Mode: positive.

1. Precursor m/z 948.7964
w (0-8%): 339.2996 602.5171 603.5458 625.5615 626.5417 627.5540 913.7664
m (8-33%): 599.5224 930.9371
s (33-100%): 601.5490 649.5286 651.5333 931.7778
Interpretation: Ion formula C61H106NO6+; adduct and structure open. A better scan would help confirm this. Estimated probability 0.93. Elutes at 27.1 min.
Peaks: 931.7778: C61H103O6+ loss of NH3; 913.7664: C61H101O5+ loss of H2O + NH3; 651.5333: C43H71O4+; 649.5286: C39H71NO6+•; 627.5540: C38H75O6+; 599.5224: C36H71O6+

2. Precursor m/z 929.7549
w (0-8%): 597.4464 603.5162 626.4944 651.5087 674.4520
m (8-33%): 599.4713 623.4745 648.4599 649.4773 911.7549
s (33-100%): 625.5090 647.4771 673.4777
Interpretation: Ion formula C59H102NaO6+; adduct and structure open. A better scan would help confirm this. Elutes at 27.5 min.

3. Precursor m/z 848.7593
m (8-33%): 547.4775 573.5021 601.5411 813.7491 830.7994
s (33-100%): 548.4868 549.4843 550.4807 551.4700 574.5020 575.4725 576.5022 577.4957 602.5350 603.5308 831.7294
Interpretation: Tentative composition C53H100NO6+. The selected precursor is its M+2 isotope peak. Elutes at 27.2 min.

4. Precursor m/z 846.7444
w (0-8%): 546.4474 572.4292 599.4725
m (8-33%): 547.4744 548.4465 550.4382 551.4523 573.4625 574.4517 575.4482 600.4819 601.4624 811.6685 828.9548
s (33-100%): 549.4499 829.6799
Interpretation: Tentative composition C53H98NO6+. The selected precursor is its M+2 isotope peak. Elutes at 26.7 min.

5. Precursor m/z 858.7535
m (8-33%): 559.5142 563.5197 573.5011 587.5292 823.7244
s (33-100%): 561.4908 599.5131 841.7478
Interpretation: Ion formula C54H100NO6+; adduct and structure open. A better scan would help confirm this. Elutes at 27.0 min.

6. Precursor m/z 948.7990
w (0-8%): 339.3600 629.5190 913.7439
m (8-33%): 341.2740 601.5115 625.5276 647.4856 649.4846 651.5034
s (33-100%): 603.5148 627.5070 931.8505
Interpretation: Tentative composition C61H106NO6+. Elutes at 27.5 min.

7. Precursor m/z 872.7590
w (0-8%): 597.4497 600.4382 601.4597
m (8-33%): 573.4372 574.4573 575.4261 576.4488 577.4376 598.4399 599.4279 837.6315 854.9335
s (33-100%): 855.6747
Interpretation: Tentative composition C55H100NO6+. The selected precursor is its M+2 isotope peak. Elutes at 26.9 min.

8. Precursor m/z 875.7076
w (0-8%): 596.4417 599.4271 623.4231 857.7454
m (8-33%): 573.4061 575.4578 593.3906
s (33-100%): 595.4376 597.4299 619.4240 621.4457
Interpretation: Ion formula C55H96NaO6+; adduct and structure open. A better scan would help confirm this. Elutes at 26.8 min.

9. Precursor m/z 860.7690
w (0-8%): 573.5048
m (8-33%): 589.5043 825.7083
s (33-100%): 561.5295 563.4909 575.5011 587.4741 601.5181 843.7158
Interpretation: Ion formula C54H102NO6+; adduct and structure open. Elutes at 27.4 min.

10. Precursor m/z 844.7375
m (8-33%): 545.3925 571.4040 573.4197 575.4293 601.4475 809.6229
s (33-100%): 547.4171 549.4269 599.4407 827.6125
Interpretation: Tentative composition C53H98NO6+. Much of the strong signal is not assigned to this ion. Elutes at 26.8 min.

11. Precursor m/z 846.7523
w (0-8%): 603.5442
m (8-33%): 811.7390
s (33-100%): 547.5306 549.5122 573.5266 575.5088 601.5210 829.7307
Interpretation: Ion formula C53H100NO6+; adduct and structure open. A better scan would help confirm this. Estimated probability 0.92. Elutes at 27.1 min.
Peaks: 829.7307: C53H97O6+ loss of NH3; 601.5210: C39H69O4+; 573.5266: C38H69O3+

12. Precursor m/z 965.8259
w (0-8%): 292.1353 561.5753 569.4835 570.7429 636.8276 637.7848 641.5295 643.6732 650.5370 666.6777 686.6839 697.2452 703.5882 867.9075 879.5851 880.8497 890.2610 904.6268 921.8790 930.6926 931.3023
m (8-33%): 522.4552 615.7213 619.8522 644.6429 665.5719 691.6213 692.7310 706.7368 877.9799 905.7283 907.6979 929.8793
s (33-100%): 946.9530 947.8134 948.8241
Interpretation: Tentative composition C61H109N2O6+. Another ion of the same compound would help confirm this. Elutes at 27.5 min.

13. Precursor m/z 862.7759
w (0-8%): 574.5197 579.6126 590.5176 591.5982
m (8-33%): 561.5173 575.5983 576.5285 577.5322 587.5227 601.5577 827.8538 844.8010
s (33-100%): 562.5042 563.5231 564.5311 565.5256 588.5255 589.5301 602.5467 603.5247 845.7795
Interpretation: Tentative composition C54H102NO6+. The selected precursor is its M+2 isotope peak. Elutes at 27.5 min.

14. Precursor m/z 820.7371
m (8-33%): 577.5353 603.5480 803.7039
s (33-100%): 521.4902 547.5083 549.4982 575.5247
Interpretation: Tentative composition C51H98NO6+. Elutes at 27.1 min.

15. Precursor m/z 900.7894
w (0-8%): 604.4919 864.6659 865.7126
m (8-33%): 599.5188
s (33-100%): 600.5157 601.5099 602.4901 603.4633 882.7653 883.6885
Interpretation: Tentative composition C57H104NO6+. The selected precursor is its M+2 isotope peak. Elutes at 27.3 min.

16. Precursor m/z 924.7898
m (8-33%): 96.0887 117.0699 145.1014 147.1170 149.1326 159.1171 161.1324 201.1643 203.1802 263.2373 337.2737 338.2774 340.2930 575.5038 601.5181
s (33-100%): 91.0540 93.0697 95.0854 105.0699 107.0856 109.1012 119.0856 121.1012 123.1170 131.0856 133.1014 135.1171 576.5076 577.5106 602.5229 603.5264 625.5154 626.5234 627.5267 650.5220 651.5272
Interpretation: Tentative composition C59H104NO6+. Elutes at 27.1 min.

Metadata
Organism or sample type: Homo sapiens
Mass spectrometer: LTQ Velos ETD
Study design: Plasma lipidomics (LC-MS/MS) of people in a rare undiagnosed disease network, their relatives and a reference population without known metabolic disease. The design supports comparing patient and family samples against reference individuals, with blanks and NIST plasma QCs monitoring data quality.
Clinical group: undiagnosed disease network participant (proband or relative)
Material: blood plasma
Method: LC-MS/MS lipidomics positive mode
Title: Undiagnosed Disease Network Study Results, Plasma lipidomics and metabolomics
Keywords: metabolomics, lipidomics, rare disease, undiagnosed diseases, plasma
